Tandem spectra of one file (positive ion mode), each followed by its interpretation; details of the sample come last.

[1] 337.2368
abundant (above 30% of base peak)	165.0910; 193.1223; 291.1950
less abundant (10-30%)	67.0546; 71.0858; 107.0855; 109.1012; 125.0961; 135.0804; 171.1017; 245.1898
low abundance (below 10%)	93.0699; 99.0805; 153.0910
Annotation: Precursor loses C2H6O to 291.1950. A weak lead: FA 18:4;O2 ethyl ester, C20H32O4, [M+H]+. Eluted at 5.6 min.

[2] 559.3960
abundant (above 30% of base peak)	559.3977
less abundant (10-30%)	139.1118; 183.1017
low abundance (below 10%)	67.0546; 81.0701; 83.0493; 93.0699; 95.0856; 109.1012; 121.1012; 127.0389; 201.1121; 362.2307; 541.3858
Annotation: Precursor loses H2O to 541.3858. Ion C32H56NaO6+, likely [M+Na]+ of C32H56O6; structure open. This scan alone may not settle the call. Eluted at 5.6 min.

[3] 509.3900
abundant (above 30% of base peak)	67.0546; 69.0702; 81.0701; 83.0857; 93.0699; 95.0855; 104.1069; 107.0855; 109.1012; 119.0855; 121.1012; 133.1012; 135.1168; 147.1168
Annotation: Low-mass fragments fit 135.1168 C10H15+, 109.1012 C8H13+, 104.1069 C5H14NO+, 95.0855 C7H11+, 93.0699 C7H9+, 83.0857 C6H11+, 81.0701 C6H9+, 69.0702 C5H9+. Commonly read as 104.1069 (choline), though other structures fit. Eluted at 5.6 min.

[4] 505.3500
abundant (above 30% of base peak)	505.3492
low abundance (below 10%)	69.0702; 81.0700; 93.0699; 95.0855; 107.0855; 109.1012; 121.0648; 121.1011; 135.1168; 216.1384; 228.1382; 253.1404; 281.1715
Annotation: Main product ions: 281.1715 C14H26NaO4+, 95.0855 C7H11+, 93.0699 C7H9+, 81.0700 C6H9+. Ion C28H50NaO6+, likely [M+Na]+ of C28H50O6; structure open. Eluted at 5.6 min.

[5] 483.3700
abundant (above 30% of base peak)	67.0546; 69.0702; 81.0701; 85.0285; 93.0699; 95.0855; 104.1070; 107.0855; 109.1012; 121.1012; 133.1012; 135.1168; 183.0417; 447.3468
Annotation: Best ion formula, uncertain: C28H51O6+. Another ion of the same compound would help confirm this. Eluted at 5.6 min.

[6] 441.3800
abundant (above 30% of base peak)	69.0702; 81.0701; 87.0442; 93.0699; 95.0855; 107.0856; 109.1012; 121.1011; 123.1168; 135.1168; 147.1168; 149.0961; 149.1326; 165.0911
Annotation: Ranked ion formulas (unconfirmed): C24H49N4O3+ 0.82. Top candidate: [M+H]+ of C24H48N4O3. Under C24H49N4O3+: assigned ions: 109.1012 C8H13+, 95.0855 C7H11+, 81.0701 C6H9+. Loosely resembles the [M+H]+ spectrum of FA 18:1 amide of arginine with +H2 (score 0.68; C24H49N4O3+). Eluted at 5.6 min.

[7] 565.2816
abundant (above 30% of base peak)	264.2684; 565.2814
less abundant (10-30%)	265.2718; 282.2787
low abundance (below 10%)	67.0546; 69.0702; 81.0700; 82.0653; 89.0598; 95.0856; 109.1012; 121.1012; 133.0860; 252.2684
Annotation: Low-mass fragments fit 95.0856 C7H11+, 89.0598 C4H9O2+, 81.0700 C6H9+. Eluted at 5.6 min.

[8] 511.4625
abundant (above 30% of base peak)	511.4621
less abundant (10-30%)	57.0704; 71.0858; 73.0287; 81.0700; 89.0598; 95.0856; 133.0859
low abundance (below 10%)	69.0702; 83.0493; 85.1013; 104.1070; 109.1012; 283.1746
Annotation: Low-mass fragments fit 104.1070 C5H14NO+, 95.0856 C7H11+, 89.0598 C4H9O2+, 85.1013 C6H13+, 81.0700 C6H9+, 73.0287 C3H5O2+, 71.0858 C5H11+, 57.0704 C4H9+. Commonly read as 104.1070 (choline), 89.0598 (polyethylene glycol unit), though other structures fit. Eluted at 5.6 min.

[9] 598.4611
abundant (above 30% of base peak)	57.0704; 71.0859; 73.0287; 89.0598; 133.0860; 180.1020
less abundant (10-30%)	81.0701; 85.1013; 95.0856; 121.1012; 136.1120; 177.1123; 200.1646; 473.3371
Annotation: Low-mass fragments fit 136.1120 C9H14N+, 95.0856 C7H11+, 89.0598 C4H9O2+, 85.1013 C6H13+, 81.0701 C6H9+, 73.0287 C3H5O2+, 71.0859 C5H11+, 57.0704 C4H9+. Commonly read as 89.0598 (polyethylene glycol unit), though other structures fit. Eluted at 5.6 min.

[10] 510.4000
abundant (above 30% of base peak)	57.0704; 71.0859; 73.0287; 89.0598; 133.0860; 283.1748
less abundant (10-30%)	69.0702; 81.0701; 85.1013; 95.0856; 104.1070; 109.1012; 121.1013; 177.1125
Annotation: Fragments: 133.0860 C6H13O3+, 89.0598 C4H9O2+, 73.0287 C3H5O2+, 71.0859 C5H11+. Ion C26H56NO8+, likely [M+NH4]+ of C26H52O8; structure open. Eluted at 5.7 min.
Candidates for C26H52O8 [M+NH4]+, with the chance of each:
  CCCCCCCCCCCCCC(=O)OCCOCCOCCOCCOCCOCCO (35%)
  CCCCCCCCCCCCCOCCOCCOCCOCCOCCOCCC(=O)O (6%)
  something else (59%)

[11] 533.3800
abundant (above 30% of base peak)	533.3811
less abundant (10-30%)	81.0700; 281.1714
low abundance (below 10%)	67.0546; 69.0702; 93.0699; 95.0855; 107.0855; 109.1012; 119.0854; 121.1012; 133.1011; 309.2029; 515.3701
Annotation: Precursor loses H2O to 515.3701. Best ion formula, uncertain: C30H54NaO6+. Another ion of the same compound would help confirm this. Eluted at 5.7 min.

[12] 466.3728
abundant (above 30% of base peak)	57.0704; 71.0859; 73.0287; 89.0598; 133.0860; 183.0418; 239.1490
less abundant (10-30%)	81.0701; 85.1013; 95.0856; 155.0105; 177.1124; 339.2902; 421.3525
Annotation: Precursor loses CH3NO to 421.3525. Ion C24H52NO7+, likely [M+NH4]+ of C24H48O7; structure open. This scan alone may not settle the call. Eluted at 5.7 min.
Candidates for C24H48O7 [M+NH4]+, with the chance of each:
  CCCCCCCCCCCCCC(=O)OCCOCCOCCOCCOCCO (6%)
  CCCCCCCCCCCCCOCCOCCOCCOCCOCCOC=O (in silico) (5%)
  CCCCCCCCCCCCOCCOCCOCCOCCOCCOC(C)=O (3%)
  something else (86%)

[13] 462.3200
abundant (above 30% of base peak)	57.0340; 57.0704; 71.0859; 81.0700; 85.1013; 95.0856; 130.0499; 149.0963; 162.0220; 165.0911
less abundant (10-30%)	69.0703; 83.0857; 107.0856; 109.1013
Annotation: Low-mass fragments fit 130.0499 C5H8NO3+, 109.1013 C8H13+, 95.0856 C7H11+, 85.1013 C6H13+, 81.0700 C6H9+, 71.0859 C5H11+, 57.0704 C4H9+, 57.0340 C3H5O+. Eluted at 5.7 min.

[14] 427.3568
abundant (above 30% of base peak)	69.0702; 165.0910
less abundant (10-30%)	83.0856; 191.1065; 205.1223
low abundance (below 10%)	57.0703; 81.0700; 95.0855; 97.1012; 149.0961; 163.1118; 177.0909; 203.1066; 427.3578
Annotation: Tentatively CC(C)=CCCC(C)=CCCC(C)CCCC1(C)CCc2c(C)c(O)c(C)c(C)c2O1 or a related isomer (C29H46O2, [M+H]+). Eluted at 5.7 min.
Candidates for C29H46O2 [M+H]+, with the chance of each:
  CC(C)=CCCC(C)=CCCC(C)CCCC1(C)CCc2c(C)c(O)c(C)c(C)c2O1 (48%)
  something else (52%)

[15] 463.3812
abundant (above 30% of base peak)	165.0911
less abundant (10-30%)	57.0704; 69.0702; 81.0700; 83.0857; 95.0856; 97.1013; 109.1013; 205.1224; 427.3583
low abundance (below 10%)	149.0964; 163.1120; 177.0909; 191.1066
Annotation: Precursor loses 2 H2O to 427.3583. Tentatively Cc1c(C)c2c(c(C)c1O)CCC(C)(CCCC(C)CCCC(C)(O)CCCC(C)(C)O)O2 or a related isomer (C29H50O4, [M+H]+). Likely class: Prenol lipids. Eluted at 5.7 min.
Candidates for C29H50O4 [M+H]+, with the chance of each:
  Cc1c(C)c2c(c(C)c1O)CCC(C)(CCCC(C)CCCC(C)(O)CCCC(C)(C)O)O2 (15%)
  Cc1c(C)c2c(c(C)c1O)CCC(C)(CCCC(C)CC(O)CC(C)CCCC(C)(C)O)O2 (5%)
  something else (80%)

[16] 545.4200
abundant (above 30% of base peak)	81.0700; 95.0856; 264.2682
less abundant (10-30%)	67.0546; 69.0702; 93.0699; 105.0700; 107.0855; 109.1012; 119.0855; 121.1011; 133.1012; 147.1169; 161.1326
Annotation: Best ion formula, uncertain: C34H57O5+. This scan alone may not settle the call. Eluted at 5.8 min.

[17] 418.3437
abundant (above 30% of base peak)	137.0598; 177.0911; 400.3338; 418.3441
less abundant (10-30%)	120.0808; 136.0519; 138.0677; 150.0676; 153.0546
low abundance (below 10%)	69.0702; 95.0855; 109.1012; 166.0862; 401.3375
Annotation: Precursor loses H2O to 400.3338. Low-mass fragments fit 120.0808 C8H10N+, 109.1012 C8H13+, 95.0855 C7H11+, 69.0702 C5H9+. Ranked ion formulas (unconfirmed): C25H44N3O2+ 0.32; C23H49NO3P+ 0.13. Eluted at 5.8 min.

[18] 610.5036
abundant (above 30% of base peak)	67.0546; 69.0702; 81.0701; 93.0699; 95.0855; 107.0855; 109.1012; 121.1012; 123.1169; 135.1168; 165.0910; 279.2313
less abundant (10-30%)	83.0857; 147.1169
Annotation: A weak lead: FA 36:4;O4, C36H64O6, [M+NH4]+. Eluted at 5.8 min.

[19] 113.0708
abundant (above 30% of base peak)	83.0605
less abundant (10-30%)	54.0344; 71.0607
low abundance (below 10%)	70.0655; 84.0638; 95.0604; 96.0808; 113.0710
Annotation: Precursor loses CH2O to 83.0605, C2H2O to 71.0607. Fragment formulas: 95.0604 C5H7N2+, 83.0605 C4H7N2+, 71.0607 C3H7N2+, 70.0655 C4H8N+, 54.0344 C3H4N+. Ion C5H9N2O+, likely [M+H]+ of C5H8N2O; structure open. Eluted at 5.8 min.

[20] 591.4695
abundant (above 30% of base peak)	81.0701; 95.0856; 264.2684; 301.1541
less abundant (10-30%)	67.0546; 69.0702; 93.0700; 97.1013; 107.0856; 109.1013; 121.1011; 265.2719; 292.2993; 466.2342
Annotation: Low-mass fragments fit 109.1013 C8H13+, 107.0856 C8H11+, 97.1013 C7H13+, 95.0856 C7H11+, 93.0700 C7H9+, 81.0701 C6H9+, 69.0702 C5H9+, 67.0546 C5H7+. Eluted at 5.8 min.

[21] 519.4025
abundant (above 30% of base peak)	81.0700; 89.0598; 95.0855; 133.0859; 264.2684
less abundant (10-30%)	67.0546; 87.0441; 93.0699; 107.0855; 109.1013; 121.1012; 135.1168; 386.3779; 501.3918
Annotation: Precursor loses H2O to 501.3918. Assigned ions: 95.0855 C7H11+, 81.0700 C6H9+. Best ion formula, uncertain: C32H55O5+. Eluted at 5.9 min.

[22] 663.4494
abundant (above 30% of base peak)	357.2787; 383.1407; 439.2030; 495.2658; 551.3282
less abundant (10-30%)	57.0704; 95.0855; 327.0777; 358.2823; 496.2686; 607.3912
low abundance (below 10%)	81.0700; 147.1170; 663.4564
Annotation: Low-mass fragments fit 147.1170 C11H15+, 95.0855 C7H11+, 81.0700 C6H9+, 57.0704 C4H9+. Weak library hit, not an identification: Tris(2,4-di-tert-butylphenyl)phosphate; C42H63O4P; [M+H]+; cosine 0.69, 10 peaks. Eluted at 5.9 min.

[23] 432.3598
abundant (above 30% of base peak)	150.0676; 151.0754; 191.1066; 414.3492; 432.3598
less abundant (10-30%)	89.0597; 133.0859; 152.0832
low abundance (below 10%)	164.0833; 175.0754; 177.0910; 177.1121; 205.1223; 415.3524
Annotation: Precursor loses H2O to 414.3492. Low-mass fragments fit 89.0597 C4H9O2+. Commonly read as 89.0597 (polyethylene glycol unit), though other structures fit. Eluted at 5.9 min.

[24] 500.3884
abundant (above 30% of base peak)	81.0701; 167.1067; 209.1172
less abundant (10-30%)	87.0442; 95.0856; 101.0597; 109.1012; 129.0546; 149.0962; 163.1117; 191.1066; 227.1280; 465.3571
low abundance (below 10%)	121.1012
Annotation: Low-mass fragments fit 109.1012 C8H13+, 95.0856 C7H11+, 87.0442 C4H7O2+, 81.0701 C6H9+. Eluted at 5.9 min.

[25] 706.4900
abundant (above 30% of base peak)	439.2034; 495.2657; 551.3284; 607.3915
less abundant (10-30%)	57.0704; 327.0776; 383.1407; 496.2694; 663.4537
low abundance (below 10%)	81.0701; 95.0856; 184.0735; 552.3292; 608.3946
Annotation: Low-mass fragments fit 81.0701 C6H9+, 57.0704 C4H9+. Ranked ion formulas (unconfirmed): C37H74NO7P2+ 0.11. Eluted at 5.9 min.

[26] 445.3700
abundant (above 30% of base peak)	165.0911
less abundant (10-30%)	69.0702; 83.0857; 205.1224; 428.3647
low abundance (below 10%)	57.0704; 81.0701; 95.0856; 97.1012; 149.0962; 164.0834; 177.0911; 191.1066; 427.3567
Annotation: Fragments: 205.1224 C13H17O2+, 165.0911 C10H13O2+, 83.0857 C6H11+, 69.0702 C5H9+. Ion C29H49O3+, likely [M+H]+ of C29H48O3; structure open. Likely class: Prenol lipids. Eluted at 5.9 min.
Candidates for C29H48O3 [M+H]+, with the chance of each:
  Cc1c(C)c2c(c(C)c1O)CC(=O)C(C)(CCCC(C)CCCC(C)CCCC(C)C)O2 (17%)
  Cc1c(C)c2c(c(C)c1O)CCC(C)(CCCC(C)CCCC(C)CCCC1(C)CO1)O2 (in silico) (6%)
  something else (77%)

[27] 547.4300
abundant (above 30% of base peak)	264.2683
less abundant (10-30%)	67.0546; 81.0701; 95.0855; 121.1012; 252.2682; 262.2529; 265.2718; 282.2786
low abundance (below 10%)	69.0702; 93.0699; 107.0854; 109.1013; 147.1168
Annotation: Ion C29H59N2O7+, likely [M+H]+ of C29H58N2O7; structure open. Eluted at 5.9 min.
Candidates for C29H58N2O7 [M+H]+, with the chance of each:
  CCCCCCCCCCCCCC=CC(O)C(CO)NC(=O)CCOCCOCCOCCOCCN (43%)
  something else (57%)

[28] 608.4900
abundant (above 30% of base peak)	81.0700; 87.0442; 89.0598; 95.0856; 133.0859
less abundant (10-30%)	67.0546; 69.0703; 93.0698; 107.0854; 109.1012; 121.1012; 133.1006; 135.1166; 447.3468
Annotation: Low-mass fragments fit 109.1012 C8H13+, 95.0856 C7H11+, 93.0698 C7H9+, 89.0598 C4H9O2+, 87.0442 C4H7O2+, 81.0700 C6H9+, 69.0703 C5H9+, 67.0546 C5H7+. Commonly read as 89.0598 (polyethylene glycol unit), though other structures fit. Eluted at 6.0 min.

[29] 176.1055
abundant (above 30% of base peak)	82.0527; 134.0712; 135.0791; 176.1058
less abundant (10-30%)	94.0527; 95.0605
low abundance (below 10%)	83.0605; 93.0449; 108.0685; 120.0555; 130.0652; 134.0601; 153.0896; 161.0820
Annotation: Best ion formula, uncertain: C9H15NNaO+. Another ion of the same compound would help confirm this. Eluted at 6.0 min.

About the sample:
Sample origin: Homo sapiens
Instrument: Q Exactive
Sample metadata: method: C18 positive ESI, Q Exactive; material: feces; extract: ethanol-water (9:1); clinical group: healthy
Title: Amerindians UrbanizationGradient
